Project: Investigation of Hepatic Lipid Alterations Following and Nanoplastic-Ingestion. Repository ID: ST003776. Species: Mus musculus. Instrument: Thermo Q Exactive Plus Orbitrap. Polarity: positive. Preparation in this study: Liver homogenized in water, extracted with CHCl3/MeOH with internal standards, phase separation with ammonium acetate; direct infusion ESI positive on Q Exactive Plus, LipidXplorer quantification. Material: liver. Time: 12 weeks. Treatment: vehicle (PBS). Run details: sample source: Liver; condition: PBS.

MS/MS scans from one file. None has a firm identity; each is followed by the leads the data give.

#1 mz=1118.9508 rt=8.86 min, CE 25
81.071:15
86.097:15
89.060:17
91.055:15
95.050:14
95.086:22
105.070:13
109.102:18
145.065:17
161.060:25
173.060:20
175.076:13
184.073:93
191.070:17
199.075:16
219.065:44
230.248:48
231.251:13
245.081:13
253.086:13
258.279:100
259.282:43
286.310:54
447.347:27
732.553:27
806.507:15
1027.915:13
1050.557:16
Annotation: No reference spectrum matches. No confident formula. By mass alone: 109.102 C8H13+, 105.070 C8H9+, 95.086 C7H11+, 95.050 C6H7O+, 91.055 C7H7+, 89.060 C4H9O2+, 86.097 C5H12N+, 81.071 C6H9+. Possible markers: 89.060 (polyethylene glycol unit).

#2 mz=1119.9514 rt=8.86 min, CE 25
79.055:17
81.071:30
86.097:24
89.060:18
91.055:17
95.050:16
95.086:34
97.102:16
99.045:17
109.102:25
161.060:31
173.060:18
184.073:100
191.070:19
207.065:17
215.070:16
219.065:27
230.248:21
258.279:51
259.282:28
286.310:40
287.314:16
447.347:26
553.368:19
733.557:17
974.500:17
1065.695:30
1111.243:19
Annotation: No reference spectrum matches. No confident formula. By mass alone: 109.102 C8H13+, 99.045 C5H7O2+, 97.102 C7H13+, 95.086 C7H11+, 95.050 C6H7O+, 91.055 C7H7+, 89.060 C4H9O2+, 86.097 C5H12N+, 81.071 C6H9+, 79.055 C6H7+. Possible markers: 91.055 (benzyl or tropylium), 89.060 (polyethylene glycol unit).

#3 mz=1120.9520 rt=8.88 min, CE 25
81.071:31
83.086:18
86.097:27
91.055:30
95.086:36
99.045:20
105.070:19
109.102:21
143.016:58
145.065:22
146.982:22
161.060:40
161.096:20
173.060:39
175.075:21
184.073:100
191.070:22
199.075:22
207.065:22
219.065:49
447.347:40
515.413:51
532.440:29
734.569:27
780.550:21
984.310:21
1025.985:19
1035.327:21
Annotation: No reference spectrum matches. No confident formula. By mass alone: 109.102 C8H13+, 105.070 C8H9+, 99.045 C5H7O2+, 95.086 C7H11+, 91.055 C7H7+, 86.097 C5H12N+, 83.086 C6H11+, 81.071 C6H9+. Possible markers: 91.055 (benzyl or tropylium).

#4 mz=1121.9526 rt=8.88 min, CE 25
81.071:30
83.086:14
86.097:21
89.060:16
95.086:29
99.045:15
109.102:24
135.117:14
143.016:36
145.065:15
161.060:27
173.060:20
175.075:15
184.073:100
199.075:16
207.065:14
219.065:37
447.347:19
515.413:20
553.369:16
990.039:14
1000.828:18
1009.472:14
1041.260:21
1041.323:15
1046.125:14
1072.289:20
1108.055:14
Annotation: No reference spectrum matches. No confident formula. By mass alone: 109.102 C8H13+, 99.045 C5H7O2+, 95.086 C7H11+, 89.060 C4H9O2+, 86.097 C5H12N+, 83.086 C6H11+, 81.071 C6H9+. Possible markers: 89.060 (polyethylene glycol unit).

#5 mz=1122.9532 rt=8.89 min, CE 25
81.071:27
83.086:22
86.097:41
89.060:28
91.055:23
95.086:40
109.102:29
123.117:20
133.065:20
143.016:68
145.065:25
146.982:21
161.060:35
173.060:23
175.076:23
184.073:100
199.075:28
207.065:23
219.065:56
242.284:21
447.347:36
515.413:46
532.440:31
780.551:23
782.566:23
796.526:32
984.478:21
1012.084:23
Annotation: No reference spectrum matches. No confident formula. By mass alone: 109.102 C8H13+, 95.086 C7H11+, 91.055 C7H7+, 89.060 C4H9O2+, 86.097 C5H12N+, 83.086 C6H11+, 81.071 C6H9+. Possible markers: 91.055 (benzyl or tropylium), 89.060 (polyethylene glycol unit).

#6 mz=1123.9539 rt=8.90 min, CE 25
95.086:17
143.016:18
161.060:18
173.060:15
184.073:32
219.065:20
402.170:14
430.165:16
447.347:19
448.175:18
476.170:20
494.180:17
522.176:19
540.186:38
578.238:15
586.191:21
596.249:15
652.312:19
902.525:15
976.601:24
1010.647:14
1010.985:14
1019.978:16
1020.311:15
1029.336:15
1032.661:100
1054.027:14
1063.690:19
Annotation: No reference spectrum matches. No confident formula. By mass alone: 95.086 C7H11+.

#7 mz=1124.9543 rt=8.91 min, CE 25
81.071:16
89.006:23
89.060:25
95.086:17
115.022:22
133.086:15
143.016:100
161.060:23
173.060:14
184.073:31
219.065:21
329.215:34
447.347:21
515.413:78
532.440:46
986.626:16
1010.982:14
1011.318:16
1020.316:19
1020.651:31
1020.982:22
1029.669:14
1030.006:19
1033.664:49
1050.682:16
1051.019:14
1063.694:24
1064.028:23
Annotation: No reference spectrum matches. No confident formula. By mass alone: 95.086 C7H11+, 89.060 C4H9O2+, 81.071 C6H9+. Possible markers: 89.060 (polyethylene glycol unit).

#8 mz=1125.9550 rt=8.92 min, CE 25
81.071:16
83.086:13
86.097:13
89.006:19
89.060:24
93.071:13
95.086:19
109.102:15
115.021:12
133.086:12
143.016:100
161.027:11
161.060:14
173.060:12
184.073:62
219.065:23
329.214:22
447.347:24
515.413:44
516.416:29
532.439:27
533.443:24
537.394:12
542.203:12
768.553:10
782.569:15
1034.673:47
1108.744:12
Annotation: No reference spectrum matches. No confident formula. By mass alone: 109.102 C8H13+, 95.086 C7H11+, 93.071 C7H9+, 89.060 C4H9O2+, 86.097 C5H12N+, 83.086 C6H11+, 81.071 C6H9+. Possible markers: 89.060 (polyethylene glycol unit).

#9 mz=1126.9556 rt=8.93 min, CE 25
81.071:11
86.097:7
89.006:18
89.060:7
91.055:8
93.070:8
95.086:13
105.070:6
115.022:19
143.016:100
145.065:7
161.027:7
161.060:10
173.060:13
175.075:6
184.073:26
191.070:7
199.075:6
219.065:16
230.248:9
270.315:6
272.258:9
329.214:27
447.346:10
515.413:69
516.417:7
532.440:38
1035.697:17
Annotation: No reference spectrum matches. No confident formula. By mass alone: 105.070 C8H9+, 95.086 C7H11+, 93.070 C7H9+, 91.055 C7H7+, 89.060 C4H9O2+, 86.097 C5H12N+, 81.071 C6H9+.

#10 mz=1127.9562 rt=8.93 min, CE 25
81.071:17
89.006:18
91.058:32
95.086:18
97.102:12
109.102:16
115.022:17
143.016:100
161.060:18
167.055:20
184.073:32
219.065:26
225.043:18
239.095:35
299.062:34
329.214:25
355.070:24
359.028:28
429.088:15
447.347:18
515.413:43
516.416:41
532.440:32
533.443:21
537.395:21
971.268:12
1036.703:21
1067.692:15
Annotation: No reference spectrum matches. No confident formula. By mass alone: 109.102 C8H13+, 97.102 C7H13+, 95.086 C7H11+, 81.071 C6H9+.

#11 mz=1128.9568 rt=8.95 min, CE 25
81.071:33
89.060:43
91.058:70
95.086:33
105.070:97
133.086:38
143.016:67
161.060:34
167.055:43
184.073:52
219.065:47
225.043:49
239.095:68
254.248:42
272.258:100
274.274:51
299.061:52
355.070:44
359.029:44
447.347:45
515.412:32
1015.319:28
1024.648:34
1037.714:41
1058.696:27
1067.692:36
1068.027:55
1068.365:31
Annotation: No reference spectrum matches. No confident formula. By mass alone: 105.070 C8H9+, 95.086 C7H11+, 89.060 C4H9O2+, 81.071 C6H9+. Possible markers: 89.060 (polyethylene glycol unit).

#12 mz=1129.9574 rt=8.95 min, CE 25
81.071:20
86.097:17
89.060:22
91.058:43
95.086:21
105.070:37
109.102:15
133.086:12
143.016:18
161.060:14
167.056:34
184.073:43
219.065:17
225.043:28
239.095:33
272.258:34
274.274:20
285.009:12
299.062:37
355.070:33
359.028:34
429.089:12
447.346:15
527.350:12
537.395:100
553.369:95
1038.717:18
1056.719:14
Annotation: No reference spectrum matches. No confident formula. By mass alone: 109.102 C8H13+, 105.070 C8H9+, 95.086 C7H11+, 89.060 C4H9O2+, 86.097 C5H12N+, 81.071 C6H9+. Possible markers: 89.060 (polyethylene glycol unit).

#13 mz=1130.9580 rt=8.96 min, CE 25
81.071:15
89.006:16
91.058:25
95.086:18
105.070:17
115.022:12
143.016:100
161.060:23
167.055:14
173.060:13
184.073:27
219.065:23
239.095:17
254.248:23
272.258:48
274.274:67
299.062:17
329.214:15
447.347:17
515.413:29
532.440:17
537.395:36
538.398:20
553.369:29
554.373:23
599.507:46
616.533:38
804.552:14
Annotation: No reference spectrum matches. No confident formula. By mass alone: 105.070 C8H9+, 95.086 C7H11+, 81.071 C6H9+.

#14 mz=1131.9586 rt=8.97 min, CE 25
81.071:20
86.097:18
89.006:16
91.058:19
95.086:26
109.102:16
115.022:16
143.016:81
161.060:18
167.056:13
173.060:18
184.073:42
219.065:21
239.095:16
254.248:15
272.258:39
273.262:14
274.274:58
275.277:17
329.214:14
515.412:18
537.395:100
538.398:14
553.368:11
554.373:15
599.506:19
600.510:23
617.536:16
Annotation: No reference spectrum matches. No confident formula. By mass alone: 109.102 C8H13+, 95.086 C7H11+, 86.097 C5H12N+, 81.071 C6H9+.

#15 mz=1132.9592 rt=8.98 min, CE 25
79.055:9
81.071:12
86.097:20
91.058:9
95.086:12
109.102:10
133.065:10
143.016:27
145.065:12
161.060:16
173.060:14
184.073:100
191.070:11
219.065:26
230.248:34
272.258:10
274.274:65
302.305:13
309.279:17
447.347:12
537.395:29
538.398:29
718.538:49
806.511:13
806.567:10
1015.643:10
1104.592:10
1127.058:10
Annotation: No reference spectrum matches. No confident formula. By mass alone: 109.102 C8H13+, 95.086 C7H11+, 86.097 C5H12N+, 81.071 C6H9+, 79.055 C6H7+.
